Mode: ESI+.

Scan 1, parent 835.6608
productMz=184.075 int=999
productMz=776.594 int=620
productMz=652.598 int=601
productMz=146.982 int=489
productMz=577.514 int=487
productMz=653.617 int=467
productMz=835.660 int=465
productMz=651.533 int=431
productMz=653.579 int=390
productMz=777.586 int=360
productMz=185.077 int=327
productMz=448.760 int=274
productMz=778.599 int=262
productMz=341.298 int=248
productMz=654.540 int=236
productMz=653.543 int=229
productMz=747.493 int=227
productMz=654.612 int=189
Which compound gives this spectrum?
Ion formula probably C47H93N2NaO6P+. This ion alone may not settle the call. Retention 11.3 min.

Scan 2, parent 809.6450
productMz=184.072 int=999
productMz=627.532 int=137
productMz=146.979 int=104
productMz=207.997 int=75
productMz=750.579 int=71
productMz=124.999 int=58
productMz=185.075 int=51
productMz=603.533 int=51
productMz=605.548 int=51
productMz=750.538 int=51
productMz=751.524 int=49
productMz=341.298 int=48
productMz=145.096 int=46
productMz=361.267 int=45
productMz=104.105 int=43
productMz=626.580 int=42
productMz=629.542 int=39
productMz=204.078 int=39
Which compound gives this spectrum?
C47H90N2O6P+; most likely C47H89N2O6P as [M+H]+. No structure assigned. Retention 11.3 min.
Fragment ions: 750.579 = C44H81NO6P+ loss of C3H9N; 184.072 = C5H15NO4P+; 145.096 = C6H13N2O2+

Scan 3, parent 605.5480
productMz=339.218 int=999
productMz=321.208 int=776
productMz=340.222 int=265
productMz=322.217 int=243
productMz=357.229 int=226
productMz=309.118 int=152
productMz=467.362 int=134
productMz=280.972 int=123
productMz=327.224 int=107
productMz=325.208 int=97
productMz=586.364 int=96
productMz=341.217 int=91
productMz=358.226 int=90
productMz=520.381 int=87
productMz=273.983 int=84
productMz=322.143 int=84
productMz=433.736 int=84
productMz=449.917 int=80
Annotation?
Ion formula probably C39H73O4+. Much of the strong signal is not assigned to this ion. Retention 11.5 min.

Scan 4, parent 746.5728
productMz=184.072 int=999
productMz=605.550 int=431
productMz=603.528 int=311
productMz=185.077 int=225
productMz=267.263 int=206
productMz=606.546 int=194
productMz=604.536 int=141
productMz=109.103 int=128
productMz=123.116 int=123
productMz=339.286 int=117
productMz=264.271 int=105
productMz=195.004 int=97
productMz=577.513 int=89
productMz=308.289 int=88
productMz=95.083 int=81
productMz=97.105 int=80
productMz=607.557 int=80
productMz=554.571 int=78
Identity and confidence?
Ion formula probably C41H81NO8P+. Likely class: Glycerophospholipids. Retention 11.7 min.
Fragment ions: 606.546 = C38H72NO4+; 605.550 = C39H73O4+; 604.536 = C35H75NO4P+; 339.286 = C21H39O3+; 195.004 = C5H8O6P+; 184.072 = C5H15NO4P+; 123.116 = C9H15+

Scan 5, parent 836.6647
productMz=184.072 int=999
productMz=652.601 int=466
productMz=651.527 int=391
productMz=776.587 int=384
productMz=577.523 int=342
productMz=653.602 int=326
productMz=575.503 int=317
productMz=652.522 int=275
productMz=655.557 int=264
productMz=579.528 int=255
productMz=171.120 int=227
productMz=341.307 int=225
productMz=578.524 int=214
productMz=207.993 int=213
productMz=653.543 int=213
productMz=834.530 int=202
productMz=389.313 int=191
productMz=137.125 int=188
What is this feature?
No annotation. Retention 11.8 min.

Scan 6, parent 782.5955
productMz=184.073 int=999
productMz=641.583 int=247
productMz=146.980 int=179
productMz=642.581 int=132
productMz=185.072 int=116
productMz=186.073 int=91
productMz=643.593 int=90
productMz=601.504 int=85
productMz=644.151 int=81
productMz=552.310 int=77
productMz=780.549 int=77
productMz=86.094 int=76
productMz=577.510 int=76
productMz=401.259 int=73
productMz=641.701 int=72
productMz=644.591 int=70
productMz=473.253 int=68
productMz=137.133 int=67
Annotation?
By mass alone: 137.133 C10H17+. Retention 11.9 min.

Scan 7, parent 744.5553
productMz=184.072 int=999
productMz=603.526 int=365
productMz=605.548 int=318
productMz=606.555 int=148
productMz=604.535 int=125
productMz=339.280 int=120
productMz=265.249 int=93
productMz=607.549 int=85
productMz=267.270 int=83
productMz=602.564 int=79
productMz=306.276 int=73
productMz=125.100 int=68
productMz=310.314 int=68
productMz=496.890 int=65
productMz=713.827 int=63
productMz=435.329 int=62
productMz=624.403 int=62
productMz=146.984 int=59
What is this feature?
Probably PE 36:2, C41H78NO8P, as [M+H]+. Retention 12.0 min.
Fragment ions: 605.548 = C39H73O4+; 306.276 = C20H36NO+; 184.072 = C5H15NO4P+; 146.984 = C4H4O4P+

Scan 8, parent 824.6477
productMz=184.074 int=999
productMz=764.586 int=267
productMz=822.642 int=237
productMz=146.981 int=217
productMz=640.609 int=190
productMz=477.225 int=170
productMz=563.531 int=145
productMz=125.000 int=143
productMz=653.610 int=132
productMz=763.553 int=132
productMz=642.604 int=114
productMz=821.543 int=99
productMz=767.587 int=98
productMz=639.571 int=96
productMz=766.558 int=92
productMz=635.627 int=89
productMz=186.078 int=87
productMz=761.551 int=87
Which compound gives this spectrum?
A weak lead: PC O-40:4, C48H90NO7P, [M+H]+. Retention 12.1 min.
Fragment ions: 767.587 = C45H84O7P+ loss of C3H7N; 639.571 = C43H75O3+; 125.000 = C2H6O4P+

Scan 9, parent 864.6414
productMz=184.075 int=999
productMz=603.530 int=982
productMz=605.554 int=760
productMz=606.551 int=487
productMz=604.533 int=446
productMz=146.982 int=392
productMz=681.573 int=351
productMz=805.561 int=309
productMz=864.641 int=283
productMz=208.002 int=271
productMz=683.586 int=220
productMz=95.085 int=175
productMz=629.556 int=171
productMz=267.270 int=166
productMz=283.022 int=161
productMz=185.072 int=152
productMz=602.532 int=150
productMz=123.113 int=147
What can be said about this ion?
A weak lead: PC 42:5, C50H90NO8P, [M+H]+. A better scan would help confirm this. Retention 12.1 min.
Fragment ions: 864.641 = precursor; 267.270 = C18H35O+; 184.075 = C12H10NO+; 95.085 = C7H11+

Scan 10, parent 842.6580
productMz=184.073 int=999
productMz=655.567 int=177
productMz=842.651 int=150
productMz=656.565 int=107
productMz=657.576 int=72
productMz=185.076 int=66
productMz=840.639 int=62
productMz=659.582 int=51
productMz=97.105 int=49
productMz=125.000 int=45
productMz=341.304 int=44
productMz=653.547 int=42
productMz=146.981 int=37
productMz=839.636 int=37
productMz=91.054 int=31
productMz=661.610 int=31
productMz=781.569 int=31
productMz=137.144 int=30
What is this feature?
Probably PC 40:2, C48H92NO8P, as [M+H]+. Retention 12.2 min.
Fragment ions: 842.651 = precursor; 657.576 = C43H77O4+; 653.547 = C36H78O7P+; 341.304 = C21H41O3+; 184.073 = C5H15NO4P+; 125.000 = C2H6O4P+

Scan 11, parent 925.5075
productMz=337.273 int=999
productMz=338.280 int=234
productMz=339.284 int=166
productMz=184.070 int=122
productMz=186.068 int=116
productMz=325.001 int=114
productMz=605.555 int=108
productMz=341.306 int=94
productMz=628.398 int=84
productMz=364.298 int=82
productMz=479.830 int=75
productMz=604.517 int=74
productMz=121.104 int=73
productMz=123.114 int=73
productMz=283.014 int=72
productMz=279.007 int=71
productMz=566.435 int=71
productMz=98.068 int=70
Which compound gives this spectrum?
Unassigned. Retention 12.4 min.

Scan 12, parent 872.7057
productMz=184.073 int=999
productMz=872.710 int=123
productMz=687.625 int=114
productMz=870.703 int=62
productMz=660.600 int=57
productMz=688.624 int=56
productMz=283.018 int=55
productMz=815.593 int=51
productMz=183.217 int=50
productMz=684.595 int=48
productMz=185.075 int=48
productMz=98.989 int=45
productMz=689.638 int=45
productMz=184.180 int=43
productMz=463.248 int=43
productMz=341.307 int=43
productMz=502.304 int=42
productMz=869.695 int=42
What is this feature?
Ion formula probably C50H99NO8P+. Retention 12.5 min.
Fragment ions: 688.624 = C44H82NO4+; 687.625 = C45H83O4+; 660.600 = C39H83NO4P+; 184.073 = C5H15NO4P+

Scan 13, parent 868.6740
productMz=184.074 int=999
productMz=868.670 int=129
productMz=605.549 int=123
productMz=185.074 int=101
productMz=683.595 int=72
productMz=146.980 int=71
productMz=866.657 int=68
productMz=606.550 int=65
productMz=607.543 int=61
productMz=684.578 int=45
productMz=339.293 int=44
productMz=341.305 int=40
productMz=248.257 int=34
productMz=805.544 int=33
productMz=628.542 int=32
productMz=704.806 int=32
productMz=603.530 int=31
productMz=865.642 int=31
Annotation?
A weak lead: PC 42:3, C50H94NO8P, [M+H]+. Retention 12.5 min.
Fragment ions: 868.670 = precursor; 683.595 = C45H79O4+; 607.543 = C35H76O5P+; 605.549 = C39H73O4+; 341.305 = C21H41O3+

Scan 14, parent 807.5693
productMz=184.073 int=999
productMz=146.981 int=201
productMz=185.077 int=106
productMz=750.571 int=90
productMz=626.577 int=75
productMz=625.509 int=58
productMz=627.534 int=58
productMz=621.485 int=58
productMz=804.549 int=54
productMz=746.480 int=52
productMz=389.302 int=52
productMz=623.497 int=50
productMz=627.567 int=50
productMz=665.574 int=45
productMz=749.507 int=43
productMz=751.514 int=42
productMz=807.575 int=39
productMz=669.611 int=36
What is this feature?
Probably PC 38:6, C46H80NO8P, as [M+H]+. The selected precursor is its M+1 isotope peak. Retention 12.7 min.

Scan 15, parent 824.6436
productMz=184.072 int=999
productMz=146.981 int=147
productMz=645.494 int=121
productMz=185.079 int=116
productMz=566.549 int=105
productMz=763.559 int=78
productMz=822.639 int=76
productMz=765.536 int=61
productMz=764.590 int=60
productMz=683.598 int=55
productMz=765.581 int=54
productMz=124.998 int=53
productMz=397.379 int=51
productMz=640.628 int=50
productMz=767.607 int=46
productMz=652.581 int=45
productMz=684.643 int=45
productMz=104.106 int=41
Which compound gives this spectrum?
Ion formula probably C48H91NO7P+. A better scan would help confirm this. Retention 12.8 min.
Fragment ions: 765.581 = C45H82O7P+ loss of C3H9N; 764.590 = C45H83NO6P+ loss of C3H8O; 683.598 = C45H79O4+; 566.549 = C36H72NO3+; 397.379 = C29H49+; 185.079 = C9H13O4+; 184.072 = C5H15NO4P+; 124.998 = C2H6O4P+; 104.106 = C5H14NO+

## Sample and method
Species: Homo sapiens
Mass spectrometer: maXis
Material: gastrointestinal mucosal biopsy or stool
Method: aqueous extract, maXis
Study: Human dataset
